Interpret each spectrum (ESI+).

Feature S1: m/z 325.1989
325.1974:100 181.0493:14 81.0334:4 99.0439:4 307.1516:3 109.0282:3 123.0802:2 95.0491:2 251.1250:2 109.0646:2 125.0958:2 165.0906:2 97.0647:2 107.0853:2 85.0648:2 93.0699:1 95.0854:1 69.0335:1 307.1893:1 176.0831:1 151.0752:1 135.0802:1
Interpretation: Precursor loses H2O to 307.1893. Fragments with one fitting formula: 151.0752 C9H11O2+, 135.0802 C9H11O+, 125.0958 C8H13O+, 123.0802 C8H11O+, 109.0646 C7H9O+, 109.0282 C6H5O2+, 107.0853 C8H11+, 99.0439 C5H7O2+, 97.0647 C6H9O+, 95.0854 C7H11+, 95.0491 C6H7O+, 93.0699 C7H9+, 85.0648 C5H9O+, 81.0334 C5H5O+, 69.0335 C4H5O+. Formula: undetermined. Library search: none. Retention 3.3 min.

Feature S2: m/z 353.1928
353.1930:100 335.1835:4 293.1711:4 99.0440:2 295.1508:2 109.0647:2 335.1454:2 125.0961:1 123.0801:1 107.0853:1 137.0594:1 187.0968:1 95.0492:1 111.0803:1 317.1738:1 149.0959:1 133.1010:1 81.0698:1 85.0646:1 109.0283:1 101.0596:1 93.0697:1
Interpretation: C17H30NaO6+; most likely C17H30O6 as [M+Na]+. No structure assigned. Retention 3.3 min.
Peak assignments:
- 81.0698: C6H9+
- 85.0646: C5H9O+
- 93.0697: C7H9+
- 95.0492: C6H7O+
- 99.0440: C5H7O2+
- 101.0596: C5H9O2+
- 107.0853: C8H11+
- 109.0283: C6H5O2+
- 109.0647: C7H9O+
- 111.0803: C7H11O+
- 123.0801: C8H11O+
- 125.0961: C8H13O+
- 133.1010: C10H13+
- 137.0594: C8H9O2+
- 149.0959: C10H13O+
- 187.0968: C9H15O4+
- 293.1711: C15H26NaO4+ (loss of C2H4O2)
- 295.1508: C14H24NaO5+ (loss of C3H6O)
- 335.1835: C17H28NaO5+ (loss of H2O)
- 353.1930: precursor

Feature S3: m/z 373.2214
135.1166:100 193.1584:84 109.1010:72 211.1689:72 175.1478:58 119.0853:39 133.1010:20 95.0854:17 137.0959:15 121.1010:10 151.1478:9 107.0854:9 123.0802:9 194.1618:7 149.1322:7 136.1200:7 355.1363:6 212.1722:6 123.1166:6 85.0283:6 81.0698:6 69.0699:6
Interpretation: C19H33O7+; most likely C19H32O7 as [M+H]+. No structure assigned. Class: Fatty Acyls. Retention 3.3 min.
Peak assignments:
- 69.0699: C5H9+
- 81.0698: C6H9+
- 85.0283: C4H5O2+
- 95.0854: C7H11+
- 107.0854: C8H11+
- 109.1010: C8H13+
- 119.0853: C9H11+
- 121.1010: C9H13+
- 123.0802: C8H11O+
- 123.1166: C9H15+
- 133.1010: C10H13+
- 135.1166: C10H15+
- 137.0959: C9H13O+
- 149.1322: C11H17+
- 151.1478: C11H19+
- 175.1478: C13H19+
- 193.1584: C13H21O+
- 211.1689: C13H23O2+
Possible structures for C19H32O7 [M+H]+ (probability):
- CC1=CC(=O)CC(C)(C)C1CCC(C)OC1OC(CO)C(O)C(O)C1O 12%
- none of these 88%

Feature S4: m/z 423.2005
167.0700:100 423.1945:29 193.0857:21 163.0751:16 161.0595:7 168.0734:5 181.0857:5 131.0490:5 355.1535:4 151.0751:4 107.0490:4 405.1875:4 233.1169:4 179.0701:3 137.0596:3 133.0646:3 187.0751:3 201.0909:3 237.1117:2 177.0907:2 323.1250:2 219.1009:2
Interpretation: Tentatively 5,5'-Dimethoxysecoisolariciresinol, COc1cc(CC(CO)C(CO)Cc2cc(OC)c(O)c(OC)c2)cc(OC)c1O (C22H30O8, [M+H]+). Class: Dibenzylbutane lignans. Retention 3.4 min.
Peak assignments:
- 131.0490: C9H7O+
- 151.0751: C9H11O2+
- 161.0595: C10H9O2+
- 163.0751: C10H11O2+
- 167.0700: C9H11O3+
- 181.0857: C10H13O3+
- 193.0857: C11H13O3+
- 355.1535: C21H23O5+ (loss of CH8O3)
Possible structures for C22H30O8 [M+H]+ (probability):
- 5,5'-Dimethoxysecoisolariciresinol, COc1cc(CC(CO)C(CO)Cc2cc(OC)c(O)c(OC)c2)cc(OC)c1O 56%
- COc1cc(CC(O)C(O)CC(O)CCc2cc(OC)c(O)c(OC)c2)ccc1O 4%
- none of these 40%

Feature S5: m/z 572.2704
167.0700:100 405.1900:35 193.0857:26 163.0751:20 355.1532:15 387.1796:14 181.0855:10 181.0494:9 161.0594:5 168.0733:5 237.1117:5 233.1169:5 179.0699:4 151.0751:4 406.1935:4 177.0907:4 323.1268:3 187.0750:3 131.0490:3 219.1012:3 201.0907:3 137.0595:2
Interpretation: [M+NH4]+ of C27H38O12; a weak lead is Ssioriside, COc1cc(CC(CO)C(COC2OCC(O)C(O)C2O)Cc2cc(OC)c(O)c(OC)c2)cc(OC)c1O or something close to it. Class: Lignan glycosides. Retention 3.4 min.
Peak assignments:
- 151.0751: C9H11O2+
- 161.0594: C10H9O2+
- 163.0751: C10H11O2+
- 167.0700: C9H11O3+
- 179.0699: C10H11O3+
- 181.0494: C9H9O4+
- 181.0855: C10H13O3+
- 193.0857: C11H13O3+
- 233.1169: C14H17O3+
- 237.1117: C13H17O4+
- 405.1900: C22H29O7+
Possible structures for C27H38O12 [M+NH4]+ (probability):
- Ssioriside, COc1cc(CC(CO)C(COC2OCC(O)C(O)C2O)Cc2cc(OC)c(O)c(OC)c2)cc(OC)c1O 69%
- none of these 31%

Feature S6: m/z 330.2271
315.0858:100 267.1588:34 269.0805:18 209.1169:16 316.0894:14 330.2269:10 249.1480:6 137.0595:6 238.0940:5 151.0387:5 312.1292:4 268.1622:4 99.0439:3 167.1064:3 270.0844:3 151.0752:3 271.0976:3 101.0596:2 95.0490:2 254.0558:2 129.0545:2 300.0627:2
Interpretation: Best ion formula, uncertain: C17H32NO5+. This scan alone may not settle the call. Much of the strong signal is not assigned to this ion. Retention 3.4 min.

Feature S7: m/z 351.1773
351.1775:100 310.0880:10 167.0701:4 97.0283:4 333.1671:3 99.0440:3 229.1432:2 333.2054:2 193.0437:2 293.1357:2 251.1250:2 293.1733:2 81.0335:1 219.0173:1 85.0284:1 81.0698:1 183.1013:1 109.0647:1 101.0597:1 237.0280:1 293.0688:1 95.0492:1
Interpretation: C17H28NaO6+; most likely C17H28O6 as [M+Na]+. No structure assigned. Retention 3.4 min.
Peak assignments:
- 81.0335: C5H5O+
- 81.0698: C6H9+
- 85.0284: C4H5O2+
- 95.0492: C6H7O+
- 97.0283: C5H5O2+
- 99.0440: C5H7O2+
- 101.0597: C5H9O2+
- 109.0647: C7H9O+
- 167.0701: C9H11O3+
- 183.1013: C10H15O3+
- 229.1432: C12H21O4+
- 251.1250: C12H20NaO4+
- 293.1357: C14H22NaO5+ (loss of C3H6O)
- 293.1733: C17H25O4+ (loss of H3NaO2)
- 333.1671: C17H26NaO5+ (loss of H2O)
- 351.1775: precursor

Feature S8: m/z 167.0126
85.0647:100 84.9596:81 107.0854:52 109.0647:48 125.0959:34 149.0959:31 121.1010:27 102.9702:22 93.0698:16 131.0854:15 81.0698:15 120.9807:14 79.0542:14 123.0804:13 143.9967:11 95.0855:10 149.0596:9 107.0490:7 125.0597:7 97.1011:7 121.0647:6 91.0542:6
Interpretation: Likely inorganic or metal-containing ion. This scan alone may not settle the call. Retention 3.4 min.

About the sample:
Source given for the study: built environment
Instrument: Q Exactive
Study design: Surfaces in office, research and teaching buildings were swabbed to profile the chemical makeup of the built environment. The design compares building types and surface materials, with blanks, pooled QC and standards as controls.
Preparation in this study: Cotton swabs moistened with 50% ethanol; extracted in ethanol-water (1:1); C18 reverse phase LC, positive ESI, Q Exactive Plus; sulfadimethoxine internal standard.
Sample metadata: material: both metal part and wood surrounding (darkish area) surface swab; method: C18 positive ESI Q Exactive Plus; surface location: MensRestroom_DoorHandle; setting: research building; extract: 50% ethanol
Title: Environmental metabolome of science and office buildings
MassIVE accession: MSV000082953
